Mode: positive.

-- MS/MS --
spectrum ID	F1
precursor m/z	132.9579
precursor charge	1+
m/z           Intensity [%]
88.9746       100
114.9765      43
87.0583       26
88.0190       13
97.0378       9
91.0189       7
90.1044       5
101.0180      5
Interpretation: Likely inorganic or metal-containing ion. A better scan would help confirm this. Estimated probability 0.65. RT = 6.3 min

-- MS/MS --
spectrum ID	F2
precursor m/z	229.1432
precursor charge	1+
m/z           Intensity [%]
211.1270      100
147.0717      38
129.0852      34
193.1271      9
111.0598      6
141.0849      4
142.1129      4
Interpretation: Best ion formula, uncertain: C12H21O4+. A better scan would help confirm this. Much of the strong signal is not assigned to this ion. RT = 6.4 min

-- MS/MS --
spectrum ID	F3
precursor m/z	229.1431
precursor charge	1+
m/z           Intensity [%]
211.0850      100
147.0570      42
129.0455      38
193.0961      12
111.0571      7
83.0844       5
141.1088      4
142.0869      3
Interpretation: Composition C12H21O4+; not identified further. A better scan would help confirm this. Much of the strong signal is not assigned to this ion. RT = 6.4 min

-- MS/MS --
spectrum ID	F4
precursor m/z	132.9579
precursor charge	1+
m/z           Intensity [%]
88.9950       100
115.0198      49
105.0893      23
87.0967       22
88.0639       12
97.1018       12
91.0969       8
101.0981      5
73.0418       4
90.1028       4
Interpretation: Likely inorganic or metal-containing ion. A better scan would help confirm this. Estimated probability 0.75. RT = 6.4 min

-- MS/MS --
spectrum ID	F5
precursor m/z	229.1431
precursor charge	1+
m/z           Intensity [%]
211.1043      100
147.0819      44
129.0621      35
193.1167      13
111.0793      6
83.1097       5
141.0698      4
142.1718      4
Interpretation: Best ion formula, uncertain: C12H21O4+. A better scan would help confirm this. Much of the strong signal is not assigned to this ion. RT = 6.4 min

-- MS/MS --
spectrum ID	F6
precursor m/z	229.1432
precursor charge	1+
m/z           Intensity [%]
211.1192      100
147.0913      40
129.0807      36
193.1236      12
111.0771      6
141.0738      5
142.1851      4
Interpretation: Precursor loses 2 H2O to 193.1236. Composition C12H21O4+; not identified further. A better scan would help confirm this. Much of the strong signal is not assigned to this ion. RT = 6.4 min

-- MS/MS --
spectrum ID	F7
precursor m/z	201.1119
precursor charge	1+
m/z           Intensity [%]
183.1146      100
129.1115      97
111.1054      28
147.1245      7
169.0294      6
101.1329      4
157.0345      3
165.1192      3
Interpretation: Best ion formula, uncertain: C10H17O4+. A better scan would help confirm this. Much of the strong signal is not assigned to this ion. RT = 6.4 min

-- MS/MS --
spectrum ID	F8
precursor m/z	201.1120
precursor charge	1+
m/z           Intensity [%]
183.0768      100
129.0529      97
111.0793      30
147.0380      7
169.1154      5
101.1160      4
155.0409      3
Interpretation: Best ion formula, uncertain: C10H17O4+. A better scan would help confirm this. Much of the strong signal is not assigned to this ion. RT = 6.4 min

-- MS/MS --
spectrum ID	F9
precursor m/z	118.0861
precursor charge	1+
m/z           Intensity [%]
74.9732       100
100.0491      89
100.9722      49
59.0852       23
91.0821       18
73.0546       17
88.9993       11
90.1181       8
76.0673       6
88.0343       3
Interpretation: Best ion formula, uncertain: C5H12NO2+. A better scan would help confirm this. Much of the strong signal is not assigned to this ion. RT = 6.4 min

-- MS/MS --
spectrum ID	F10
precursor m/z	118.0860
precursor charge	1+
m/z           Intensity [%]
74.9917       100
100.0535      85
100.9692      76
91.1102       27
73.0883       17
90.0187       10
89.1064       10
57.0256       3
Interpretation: Best ion formula, uncertain: C5H12NO2+. Much of the strong signal is not assigned to this ion. RT = 6.4 min

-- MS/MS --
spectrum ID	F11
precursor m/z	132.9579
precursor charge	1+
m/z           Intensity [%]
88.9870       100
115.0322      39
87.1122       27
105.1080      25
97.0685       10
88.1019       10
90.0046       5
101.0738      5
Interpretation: Likely inorganic or metal-containing ion. A better scan would help confirm this. Estimated probability 0.70. RT = 6.4 min

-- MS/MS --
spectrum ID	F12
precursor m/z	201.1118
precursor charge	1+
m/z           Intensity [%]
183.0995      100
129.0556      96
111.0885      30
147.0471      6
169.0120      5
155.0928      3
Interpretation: Best ion formula, uncertain: C10H17O4+. A better scan would help confirm this. RT = 6.4 min

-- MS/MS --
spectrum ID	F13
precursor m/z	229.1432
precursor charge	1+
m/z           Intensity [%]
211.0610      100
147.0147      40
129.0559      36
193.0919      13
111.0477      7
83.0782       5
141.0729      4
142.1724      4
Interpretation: Best ion formula, uncertain: C12H21O4+. A better scan would help confirm this. Much of the strong signal is not assigned to this ion. RT = 6.4 min

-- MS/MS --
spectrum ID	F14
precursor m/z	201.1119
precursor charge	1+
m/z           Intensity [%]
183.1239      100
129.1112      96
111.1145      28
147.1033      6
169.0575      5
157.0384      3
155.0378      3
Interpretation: Best ion formula, uncertain: C10H17O4+. A better scan would help confirm this. Much of the strong signal is not assigned to this ion. RT = 6.4 min

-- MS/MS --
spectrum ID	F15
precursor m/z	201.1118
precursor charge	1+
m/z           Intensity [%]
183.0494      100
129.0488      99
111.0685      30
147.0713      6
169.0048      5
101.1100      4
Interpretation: Best ion formula, uncertain: C10H17O4+. A better scan would help confirm this. Much of the strong signal is not assigned to this ion. RT = 6.4 min

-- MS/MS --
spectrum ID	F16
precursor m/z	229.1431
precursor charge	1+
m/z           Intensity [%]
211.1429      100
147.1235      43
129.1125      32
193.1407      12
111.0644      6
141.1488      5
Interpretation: Best ion formula, uncertain: C12H21O4+. A better scan would help confirm this. Much of the strong signal is not assigned to this ion. RT = 6.4 min

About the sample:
Species: Homo sapiens
MS platform: LTQ Orbitrap Velos (Thermo Scientific)
Material: maternal plasma
Project: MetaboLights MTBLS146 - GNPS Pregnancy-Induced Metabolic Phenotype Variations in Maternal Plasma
